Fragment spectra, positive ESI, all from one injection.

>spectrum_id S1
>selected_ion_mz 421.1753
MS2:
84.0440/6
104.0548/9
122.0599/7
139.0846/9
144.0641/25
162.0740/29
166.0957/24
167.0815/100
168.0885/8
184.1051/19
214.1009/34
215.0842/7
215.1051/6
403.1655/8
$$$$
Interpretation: C16H29N4O7S+; most likely C16H28N4O7S as [M+H]+. No structure assigned. RT = 1.4 min

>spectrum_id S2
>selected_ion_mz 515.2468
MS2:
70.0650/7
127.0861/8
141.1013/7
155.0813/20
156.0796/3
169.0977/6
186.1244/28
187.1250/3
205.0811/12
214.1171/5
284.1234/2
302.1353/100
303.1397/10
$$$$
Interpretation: Fragments with one fitting formula: 141.1013 C7H13N2O+, 127.0861 C6H11N2O+, 70.0650 C4H8N+. RT = 0.8 min

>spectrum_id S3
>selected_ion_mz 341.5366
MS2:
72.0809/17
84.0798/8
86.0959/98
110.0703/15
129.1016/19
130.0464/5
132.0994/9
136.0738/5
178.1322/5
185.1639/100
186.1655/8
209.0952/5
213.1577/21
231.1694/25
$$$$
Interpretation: Fragments with one fitting formula: 129.1016 C6H13N2O+, 110.0703 C5H8N3+, 86.0959 C5H12N+, 84.0798 C5H10N+, 72.0809 C4H10N+. Commonly read as 86.0959 (leucine or isoleucine immonium), though other structures fit. RT = 3.3 min

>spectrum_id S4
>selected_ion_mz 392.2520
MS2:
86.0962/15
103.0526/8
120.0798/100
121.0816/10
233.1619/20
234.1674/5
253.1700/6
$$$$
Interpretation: [M+H]+ of C21H33N3O4; a weak lead is Phe-Leu-Ile, CCC(C)C(NC(=O)C(CC(C)C)NC(=O)C(N)Cc1ccccc1)C(=O)O or something close to it. Estimated probability 0.53. RT = 3.8 min.
Peak assignments: 120.0798 C8H10N+; 103.0526 C8H7+; 86.0962 C5H12N+

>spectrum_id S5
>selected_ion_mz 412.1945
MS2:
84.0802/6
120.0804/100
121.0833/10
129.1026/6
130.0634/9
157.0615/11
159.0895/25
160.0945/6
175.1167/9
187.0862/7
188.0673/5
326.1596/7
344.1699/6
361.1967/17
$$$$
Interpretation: Fragments with one fitting formula: 130.0634 C9H8N+, 120.0804 C8H10N+, 84.0802 C5H10N+. Commonly read as 120.0804 (phenylalanine immonium), though other structures fit. RT = 3.9 min

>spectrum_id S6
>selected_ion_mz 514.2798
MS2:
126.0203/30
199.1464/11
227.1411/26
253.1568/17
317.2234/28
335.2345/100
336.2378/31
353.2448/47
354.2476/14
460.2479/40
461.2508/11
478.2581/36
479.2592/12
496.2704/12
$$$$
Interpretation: [M+H]+ of C26H43NO7S, probably 7-oxo-taurodeoxycholate, CC(CCC(=O)NCCS(=O)(=O)O)C1CCC2C3C(=O)CC4CC(O)CCC4(C)C3CC(O)C12C. Estimated probability 0.70. RT = 4.1 min.
Peak assignments: 496.2704 C26H42NO6S+ loss of H2O; 478.2581 C26H40NO5S+ loss of 2 H2O; 460.2479 C26H38NO4S+ loss of 3 H2O; 353.2448 C24H33O2+; 335.2345 C24H31O+; 317.2234 C24H29+; 253.1568 C18H21O+; 227.1411 C16H19O+; 199.1464 C15H19+; 126.0203 C2H8NO3S+
Candidates for C26H43NO7S [M+H]+, with the chance of each: 7-oxo-taurodeoxycholate, CC(CCC(=O)NCCS(=O)(=O)O)C1CCC2C3C(=O)CC4CC(O)CCC4(C)C3CC(O)C12C 0.70; something else 0.30

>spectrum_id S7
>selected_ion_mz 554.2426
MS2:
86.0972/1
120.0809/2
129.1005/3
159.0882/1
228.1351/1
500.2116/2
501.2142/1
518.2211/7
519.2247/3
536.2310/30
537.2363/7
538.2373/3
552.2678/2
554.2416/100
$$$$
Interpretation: Precursor loses H2O to 536.2310, 2 H2O to 518.2211. RT = 4.0 min

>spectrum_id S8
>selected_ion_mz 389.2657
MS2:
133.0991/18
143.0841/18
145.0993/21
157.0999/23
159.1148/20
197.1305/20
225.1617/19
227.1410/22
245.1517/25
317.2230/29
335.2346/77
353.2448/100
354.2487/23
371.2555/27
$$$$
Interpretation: [M+H-H2O]+ of C24H38O5, probably 7-Ketodeoxycholic acid, CC(CCC(=O)O)C1CCC2C3C(=O)CC4CC(O)CCC4(C)C3CC(O)C12C. Estimated probability 0.74. RT = 4.9 min.
Peak assignments: 371.2555 C24H35O3+ loss of H2O; 353.2448 C24H33O2+ loss of 2 H2O; 335.2346 C24H31O+ loss of 3 H2O; 317.2230 C24H29+ loss of H8O4; 245.1517 C16H21O2+; 227.1410 C16H19O+; 225.1617 C17H21+; 197.1305 C15H17+; 159.1148 C12H15+; 157.0999 C12H13+; 145.0993 C11H13+; 143.0841 C11H11+
Candidates, with the chance of each: 7-Ketodeoxycholic acid, CC(CCC(=O)O)C1CCC2C3C(=O)CC4CC(O)CCC4(C)C3CC(O)C12C as [M+H-H2O]+ 0.74; 9(11),(5beta)-Cholenic acid-3alpha-ol-12-one, CC(CCC(=O)O)C1CCC2C3CCC4CC(O)CCC4(C)C3=CC(=O)C12C as [M+H]+ 0.04; something else 0.22

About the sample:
Species: Mus musculus
Acquired on: impact
Method: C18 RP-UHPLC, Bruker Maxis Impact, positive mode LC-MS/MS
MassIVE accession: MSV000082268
